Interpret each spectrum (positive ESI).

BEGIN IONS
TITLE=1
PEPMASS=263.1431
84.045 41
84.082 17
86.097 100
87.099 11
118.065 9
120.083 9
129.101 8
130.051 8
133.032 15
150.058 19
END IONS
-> Tentative composition C11H23N2O3S+. This spectrum alone may not be enough to confirm it. Elutes at 166 s.
Peaks: 84.045: C4H6NO+ | 84.082: C5H10N+ | 86.097: C5H12N+ | 118.065: C8H8N+ | 130.051: C5H8NO3+ | 133.032: C5H9O2S+
Possible structures for C11H22N2O3S [M+H]+ (probability): Leu-met, CSCCC(NC(=O)C(N)CC(C)C)C(=O)O: 11% | H-Ile-Met-OH, CCC(C)C(N)C(=O)NC(CCSC)C(=O)O: 4% | other: 85%

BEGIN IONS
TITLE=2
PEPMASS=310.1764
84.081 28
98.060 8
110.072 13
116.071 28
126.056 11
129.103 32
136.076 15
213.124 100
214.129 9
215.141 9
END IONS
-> Tentatively Pro-Pro-Pro, O=C(O)C1CCCN1C(=O)C1CCCN1C(=O)C1CCCN1 or a related isomer (C15H23N3O4, [M+H]+). Elutes at 68 s.
Peaks: 84.081: C5H10N+ | 98.060: C5H8NO+ | 110.072: C5H8N3+ | 116.071: C5H10NO2+ | 126.056: C6H8NO2+ | 136.076: C8H10NO+ | 213.124: C10H17N2O3+ (loss of C5H7NO) | 215.141: C10H19N2O3+ (loss of C5H5NO)
Possible structures for C15H23N3O4 [M+H]+ (probability): Pro-Pro-Pro, O=C(O)C1CCCN1C(=O)C1CCCN1C(=O)C1CCCN1: 65% | other: 35%

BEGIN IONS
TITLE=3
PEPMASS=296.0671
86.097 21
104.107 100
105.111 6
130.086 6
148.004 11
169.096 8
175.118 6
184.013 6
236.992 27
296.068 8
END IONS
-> [M+K]+ of C8H20NO6P, probably Glycero-3-phosphocholine, C[N+](C)(C)CCOP(=O)([O-])OCC(O)CO. Elutes at 35 s.
Peaks: 86.097: C5H12N+ | 104.107: C5H14NO+ choline | 130.086: C6H12NO2+ | 236.992: C5H11KO6P+ from *CCOP(=O)([O-])OCC(O)CO | 296.068: precursor
Possible structures for C8H20NO6P [M+K]+ (probability): Glycero-3-phosphocholine, C[N+](C)(C)CCOP(=O)([O-])OCC(O)CO: 75% | other: 25%

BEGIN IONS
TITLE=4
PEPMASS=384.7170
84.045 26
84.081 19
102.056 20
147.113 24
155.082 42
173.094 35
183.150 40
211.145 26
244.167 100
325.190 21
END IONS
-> Small ions: 147.113 C6H15N2O2+, 102.056 C4H8NO2+, 84.081 C5H10N+, 84.045 C4H6NO+. Elutes at 180 s.

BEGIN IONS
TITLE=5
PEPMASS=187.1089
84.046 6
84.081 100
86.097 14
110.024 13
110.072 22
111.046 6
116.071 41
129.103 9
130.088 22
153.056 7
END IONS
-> Tentative composition C8H15N2O3+. Likely class: Carboxylic acids and derivatives. Elutes at 53 s.
Peaks: 84.081: C5H10N+ | 86.097: C5H12N+ | 110.024: C5H4NO2+ (loss of C3H11NO) | 111.046: C6H7O2+ (loss of C2H8N2O) | 116.071: C5H10NO2+ (loss of C3H5NO) | 130.088: C6H12NO2+ (loss of C2H3NO)

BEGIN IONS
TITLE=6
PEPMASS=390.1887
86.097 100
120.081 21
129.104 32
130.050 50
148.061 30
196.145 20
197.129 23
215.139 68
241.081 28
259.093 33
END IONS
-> Tentatively Leu-Glu-Glu, CC(C)CC(N)C(=O)NC(CCC(=O)O)C(=O)NC(CCC(=O)O)C(=O)O or a related isomer (C16H27N3O8, [M+H]+). Likely class: Polypeptides. Elutes at 86 s.
Peaks: 86.097: C5H12N+ | 130.050: C5H8NO3+ | 148.061: C5H10NO4+ | 196.145: C10H18N3O+ | 197.129: C10H17N2O2+ | 215.139: C10H19N2O3+ | 241.081: C10H13N2O5+ | 259.093: C10H15N2O6+
Possible structures for C16H27N3O8 [M+H]+ (probability): Leu-Glu-Glu, CC(C)CC(N)C(=O)NC(CCC(=O)O)C(=O)NC(CCC(=O)O)C(=O)O: 40% | Ile-Glu-Glu, CCC(C)C(N)C(=O)NC(CCC(=O)O)C(=O)NC(CCC(=O)O)C(=O)O: 6% | other: 54%

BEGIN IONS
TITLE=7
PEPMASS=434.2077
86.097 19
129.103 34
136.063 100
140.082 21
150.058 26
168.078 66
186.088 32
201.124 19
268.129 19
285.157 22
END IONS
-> Tentative composition C17H32N5O6S+. Elutes at 186 s.
Peaks: 86.097: C5H12N+ | 136.063: C5H6N5+ | 140.082: C6H10N3O+ | 150.058: C5H12NO2S+ | 168.078: C7H10N3O2+ | 186.088: C7H12N3O3+ | 201.124: C9H17N2O3+ | 268.129: C12H18N3O4+ | 285.157: C12H21N4O4+

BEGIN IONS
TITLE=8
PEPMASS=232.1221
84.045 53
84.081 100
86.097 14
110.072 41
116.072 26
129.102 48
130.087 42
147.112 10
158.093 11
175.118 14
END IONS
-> Small ions: 86.097 C5H12N+, 84.081 C5H10N+, 84.045 C4H6NO+. Elutes at 52 s.

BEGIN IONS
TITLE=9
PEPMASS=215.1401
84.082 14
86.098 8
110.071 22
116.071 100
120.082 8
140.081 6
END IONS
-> C10H19N2O3+; most likely C10H18N2O3 as [M+H]+. No structure assigned. Elutes at 80 s.
Peaks: 84.082: C5H10N+ | 116.071: C5H10NO2+ (loss of C5H9NO)

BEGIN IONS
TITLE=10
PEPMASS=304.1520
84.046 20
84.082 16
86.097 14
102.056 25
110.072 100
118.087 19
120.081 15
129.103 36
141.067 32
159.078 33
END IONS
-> C12H22N3O6+; most likely C12H21N3O6 as [M+H]+. No structure assigned. Elutes at 68 s.
Peaks: 84.046: C4H6NO+ | 86.097: C5H12N+ | 102.056: C4H8NO2+ | 110.072: C5H8N3+ | 118.087: C5H12NO2+ | 141.067: C6H9N2O2+ | 159.078: C6H11N2O3+
Possible structures for C12H21N3O6 [M+H]+ (probability): Gly-Glu-Val, CC(C)C(NC(=O)C(CCC(=O)O)NC(=O)CN)C(=O)O: 23% | other: 77%

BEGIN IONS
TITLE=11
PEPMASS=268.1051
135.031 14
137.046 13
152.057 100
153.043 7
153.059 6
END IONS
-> [M+H]+ of C10H13N5O4; best candidate, uncertain: 2'-Deoxyguanosine, N=c1nc(O)c2ncn(C3CC(O)C(CO)O3)c2[nH]1. Elutes at 65 s.
Peaks: 135.031: C5H3N4O+ | 137.046: C5H5N4O+ | 152.057: C5H6N5O+
Possible structures for C10H13N5O4 [M+H]+ (probability): 2'-Deoxyguanosine, N=c1nc(O)c2ncn(C3CC(O)C(CO)O3)c2[nH]1: 57% | other: 43%

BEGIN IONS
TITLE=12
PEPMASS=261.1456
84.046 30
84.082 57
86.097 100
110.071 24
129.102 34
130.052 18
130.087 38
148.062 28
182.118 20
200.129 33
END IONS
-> Tentatively Leu-Glu, CC(C)CC(N)C(=O)NC(CCC(=O)O)C(=O)O or a related isomer (C11H20N2O5, [M+H]+). Elutes at 63 s.
Peaks: 84.046: C4H6NO+ | 84.082: C5H10N+ | 86.097: C5H12N+ | 130.052: C5H8NO3+ | 130.087: C6H12NO2+ | 148.062: C5H10NO4+ | 182.118: C10H16NO2+ (loss of CH5NO3) | 200.129: C10H18NO3+ (loss of CH3NO2)
Possible structures for C11H20N2O5 [M+H]+ (probability): Leu-Glu, CC(C)CC(N)C(=O)NC(CCC(=O)O)C(=O)O: 7% | Isoleucylglutamate, CCC(C)C(N)C(=O)NC(CCC(=O)O)C(=O)O: 4% | other: 89%

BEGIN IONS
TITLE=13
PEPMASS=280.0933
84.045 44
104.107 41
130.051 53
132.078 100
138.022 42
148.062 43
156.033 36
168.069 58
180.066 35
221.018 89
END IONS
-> Composition C8H20NNaO6P+; not identified further. Another ion of the same compound would help confirm this. Elutes at 37 s.
Peaks: 84.045: C4H6NO+ | 104.107: C5H14NO+ | 130.051: C5H8NO3+ | 221.018: C5H11NaO6P+ (loss of C3H9N)

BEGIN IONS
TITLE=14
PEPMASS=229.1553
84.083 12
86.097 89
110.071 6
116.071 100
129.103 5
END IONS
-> Tentatively H-Ile-Pro-OH, CCC(C)C(N)C(=O)N1CCCC1C(=O)O or a related isomer (C11H20N2O3, [M+H]+). Elutes at 146 s.
Peaks: 86.097: C5H12N+ | 116.071: C5H10NO2+
Possible structures for C11H20N2O3 [M+H]+ (probability): H-Ile-Pro-OH, CCC(C)C(N)C(=O)N1CCCC1C(=O)O: 18% | Leucylproline, CC(C)CC(N)C(=O)N1CCCC1C(=O)O: 14% | other: 68%

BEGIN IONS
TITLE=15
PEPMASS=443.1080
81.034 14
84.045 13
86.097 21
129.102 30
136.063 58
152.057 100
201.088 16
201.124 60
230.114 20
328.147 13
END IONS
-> Small ions: 86.097 C5H12N+, 84.045 C4H6NO+, 81.034 C5H5O+. Elutes at 185 s.

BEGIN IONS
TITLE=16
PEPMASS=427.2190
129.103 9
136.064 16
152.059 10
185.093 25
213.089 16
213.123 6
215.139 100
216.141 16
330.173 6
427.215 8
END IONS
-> C19H31N4O7+; most likely C19H30N4O7 as [M+H]+. No structure assigned. Elutes at 177 s.
Peaks: 136.064: C7H8N2O+• | 152.059: C7H8N2O2+• | 185.093: C8H13N2O3+ | 213.089: C9H13N2O4+ | 213.123: C10H17N2O3+ | 215.139: C10H19N2O3+
Possible structures for C19H30N4O7 [M+H]+ (probability): CC(C)C(NC(=O)C1CCCN1C(=O)C(CC(=O)O)NC(=O)C1CCCN1)C(=O)O (in silico): 18% | other: 82%

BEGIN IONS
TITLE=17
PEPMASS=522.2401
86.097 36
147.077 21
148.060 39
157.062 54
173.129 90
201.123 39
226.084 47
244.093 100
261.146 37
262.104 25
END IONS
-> Small ions: 86.097 C5H12N+. Elutes at 99 s.

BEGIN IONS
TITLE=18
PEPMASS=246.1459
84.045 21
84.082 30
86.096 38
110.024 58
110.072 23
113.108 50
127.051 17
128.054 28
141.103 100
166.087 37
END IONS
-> Tentatively Asn-Leu, CC(C)CC(NC(=O)C(N)CC(N)=O)C(=O)O or a related isomer (C10H19N3O4, [M+H]+). Elutes at 91 s.
Peaks: 84.045: C4H6NO+ | 84.082: C5H10N+ | 86.096: C5H12N+ | 110.024: C5H4NO2+ | 110.072: C5H8N3+ | 113.108: C6H13N2+ | 127.051: C5H7N2O2+ | 141.103: C7H13N2O+ | 166.087: C9H12NO2+ (loss of CH8N2O2)
Possible structures for C10H19N3O4 [M+H]+ (probability): Asn-Leu, CC(C)CC(NC(=O)C(N)CC(N)=O)C(=O)O: 53% | other: 47%

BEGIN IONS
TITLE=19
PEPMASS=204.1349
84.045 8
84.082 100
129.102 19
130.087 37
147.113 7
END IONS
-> Tentatively GK dipeptide, NCCCCC(NC(=O)CN)C(=O)O or a related isomer (C8H17N3O3, [M+H]+). Elutes at 33 s.
Peaks: 84.045: C4H6NO+ | 84.082: C5H10N+ | 130.087: C6H12NO2+ (loss of C2H6N2O) | 147.113: C6H15N2O2+ (loss of C2H3NO)
Possible structures for C8H17N3O3 [M+H]+ (probability): GK dipeptide, NCCCCC(NC(=O)CN)C(=O)O: 54% | other: 46%

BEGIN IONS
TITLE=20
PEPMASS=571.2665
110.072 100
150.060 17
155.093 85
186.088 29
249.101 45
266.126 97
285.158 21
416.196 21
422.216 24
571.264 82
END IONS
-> Small ions: 155.093 C6H11N4O+. Elutes at 116 s.

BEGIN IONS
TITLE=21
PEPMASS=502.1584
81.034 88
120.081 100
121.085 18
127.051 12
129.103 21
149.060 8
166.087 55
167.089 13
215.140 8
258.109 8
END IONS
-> Small ions: 127.051 C5H7N2O2+, 81.034 C5H5O+. Elutes at 85 s.

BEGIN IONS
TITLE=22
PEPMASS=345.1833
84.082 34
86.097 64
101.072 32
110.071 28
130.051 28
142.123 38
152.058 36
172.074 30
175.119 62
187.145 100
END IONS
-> Small ions: 130.051 C5H8NO3+, 101.072 C4H9N2O+, 86.097 C5H12N+, 84.082 C5H10N+. Elutes at 67 s.

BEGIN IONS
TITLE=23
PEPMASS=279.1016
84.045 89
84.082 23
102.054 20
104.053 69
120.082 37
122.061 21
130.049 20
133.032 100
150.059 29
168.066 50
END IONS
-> [M+H]+ of C10H18N2O5S, probably gamma-Glutamylmethionine, CSCCC(NC(=O)CCC(N)C(=O)O)C(=O)O. Elutes at 76 s.
Peaks: 84.045: C4H6NO+ | 84.082: C5H10N+ | 104.053: C4H10NS+ | 122.061: C7H8NO+ | 133.032: C5H9O2S+ from *C(CCSC)C(=O)O | 150.059: C5H12NO2S+ from *NC(CCSC)C(=O)O | 168.066: C8H10NO3+
Possible structures for C10H18N2O5S [M+H]+ (probability): gamma-Glutamylmethionine, CSCCC(NC(=O)CCC(N)C(=O)O)C(=O)O: 76% | other: 24%

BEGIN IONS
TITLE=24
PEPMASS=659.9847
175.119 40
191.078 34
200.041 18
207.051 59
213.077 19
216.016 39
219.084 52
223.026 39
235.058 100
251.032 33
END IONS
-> Likely inorganic or metal-containing ion. A better scan would help confirm this. Elutes at 35 s.

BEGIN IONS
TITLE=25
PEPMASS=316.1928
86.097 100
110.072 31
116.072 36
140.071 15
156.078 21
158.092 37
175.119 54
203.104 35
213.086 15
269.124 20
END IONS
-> Small ions: 116.072 C5H10NO2+, 86.097 C5H12N+. Elutes at 178 s.

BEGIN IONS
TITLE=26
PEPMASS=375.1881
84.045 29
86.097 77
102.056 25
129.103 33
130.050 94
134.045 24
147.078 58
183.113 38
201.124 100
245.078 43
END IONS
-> Tentatively Leu-Asp-Gln, CC(C)CC(N)C(=O)NC(CC(=O)O)C(=O)NC(CCC(N)=O)C(=O)O or a related isomer (C15H26N4O7, [M+H]+). Likely class: Polypeptides. Elutes at 70 s.
Peaks: 84.045: C4H6NO+ | 86.097: C5H12N+ | 102.056: C4H8NO2+ | 130.050: C5H8NO3+ | 134.045: C4H8NO4+ | 147.078: C5H11N2O3+ | 183.113: C9H15N2O2+ | 201.124: C9H17N2O3+ | 245.078: C9H13N2O6+
Possible structures for C15H26N4O7 [M+H]+ (probability): Leu-Asp-Gln, CC(C)CC(N)C(=O)NC(CC(=O)O)C(=O)NC(CCC(N)=O)C(=O)O: 16% | other: 84%

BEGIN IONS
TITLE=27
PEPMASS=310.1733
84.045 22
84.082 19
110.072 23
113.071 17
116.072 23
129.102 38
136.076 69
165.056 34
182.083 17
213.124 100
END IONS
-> Small ions: 116.072 C5H10NO2+, 113.071 C5H9N2O+, 84.082 C5H10N+, 84.045 C4H6NO+. Elutes at 78 s.

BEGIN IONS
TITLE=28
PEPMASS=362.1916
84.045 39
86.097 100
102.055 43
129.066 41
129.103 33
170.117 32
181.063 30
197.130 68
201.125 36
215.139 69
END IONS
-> Small ions: 129.066 C5H9N2O2+, 102.055 C4H8NO2+, 86.097 C5H12N+, 84.045 C4H6NO+. Elutes at 79 s.

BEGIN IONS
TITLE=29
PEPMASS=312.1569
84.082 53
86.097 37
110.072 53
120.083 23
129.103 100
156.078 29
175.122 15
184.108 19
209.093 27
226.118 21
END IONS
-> Small ions: 86.097 C5H12N+, 84.082 C5H10N+. Elutes at 185 s.

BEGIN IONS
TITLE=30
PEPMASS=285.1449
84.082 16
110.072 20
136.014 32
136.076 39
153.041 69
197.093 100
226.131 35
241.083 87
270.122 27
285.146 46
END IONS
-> [M+H]+ of C13H20N2O5, probably Palythene, CC=CNC1=C(OC)C(=NCC(=O)O)CC(O)(CO)C1. Elutes at 77 s.
Peaks: 84.082: C5H10N+ | 136.076: C8H10NO+ | 197.093: C9H13N2O3+ (loss of C4H8O2) | 226.131: C11H18N2O3+• | 241.083: C10H13N2O5+ (loss of C3H8) | 270.122: C12H18N2O5+• | 285.146: precursor
Possible structures for C13H20N2O5 [M+H]+ (probability): Palythene, CC=CNC1=C(OC)C(=NCC(=O)O)CC(O)(CO)C1: 86% | other: 14%

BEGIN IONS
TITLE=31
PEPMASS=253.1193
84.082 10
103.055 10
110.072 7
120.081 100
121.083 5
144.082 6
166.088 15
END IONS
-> Tentatively Ser-phe, NC(CO)C(=O)NC(Cc1ccccc1)C(=O)O or a related isomer (C12H16N2O4, [M+H]+). Elutes at 133 s.
Peaks: 84.082: C5H10N+ | 103.055: C8H7+ | 144.082: C10H10N+ | 166.088: C9H12NO2+ (loss of C3H5NO2)
Possible structures for C12H16N2O4 [M+H]+ (probability): Ser-phe, NC(CO)C(=O)NC(Cc1ccccc1)C(=O)O: 67% | other: 33%

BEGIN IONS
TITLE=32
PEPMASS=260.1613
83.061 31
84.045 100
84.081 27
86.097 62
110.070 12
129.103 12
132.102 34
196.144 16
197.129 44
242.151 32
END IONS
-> Tentatively Gln-Leu, CC(C)CC(NC(=O)C(N)CCC(N)=O)C(=O)O or a related isomer (C11H21N3O4, [M+H]+). Likely class: Carboxylic acids and derivatives. Elutes at 94 s.
Peaks: 83.061: C4H7N2+ | 84.045: C4H6NO+ | 84.081: C5H10N+ | 86.097: C5H12N+ | 132.102: C6H14NO2+ | 196.144: C10H18N3O+ (loss of CH2O2 + H2O) | 197.129: C10H17N2O2+ (loss of CH5NO2) | 242.151: C11H20N3O3+ (loss of H2O)
Possible structures for C11H21N3O4 [M+H]+ (probability): Gln-Leu, CC(C)CC(NC(=O)C(N)CCC(N)=O)C(=O)O: 53% | Gln-Ile, CCC(C)C(NC(=O)C(N)CCC(N)=O)C(=O)O: 5% | other: 42%

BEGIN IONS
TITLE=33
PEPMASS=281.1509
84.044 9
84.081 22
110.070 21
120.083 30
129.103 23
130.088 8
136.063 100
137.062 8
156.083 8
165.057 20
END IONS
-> Small ions: 84.081 C5H10N+, 84.044 C4H6NO+. Formula candidates: C14H21N2O4+, score 0.10. Elutes at 103 s.

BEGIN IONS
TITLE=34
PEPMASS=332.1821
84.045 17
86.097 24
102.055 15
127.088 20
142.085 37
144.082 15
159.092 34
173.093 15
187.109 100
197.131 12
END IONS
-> C14H26N3O6+; most likely C14H25N3O6 as [M+H]+. No structure assigned. Elutes at 161 s.
Peaks: 84.045: C4H6NO+ | 86.097: C5H12N+ | 102.055: C4H8NO2+ | 127.088: C6H11N2O+ | 144.082: C10H10N+ | 159.092: C10H11N2+ | 173.093: C7H13N2O3+ | 187.109: C8H15N2O3+

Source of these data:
Species: Kyphosus
Mass spectrometer: maXis
Preparation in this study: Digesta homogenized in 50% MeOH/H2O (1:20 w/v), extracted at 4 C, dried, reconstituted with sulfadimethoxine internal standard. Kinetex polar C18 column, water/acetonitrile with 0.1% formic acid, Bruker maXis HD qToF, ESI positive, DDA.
Method: polar C18, ESI positive, DDA, maXis HD
Gut section: pyloric caeca
Extract: 50% MeOH/H2O
Material: gut digesta
Study: Fishgut Samples from Kona June 2019
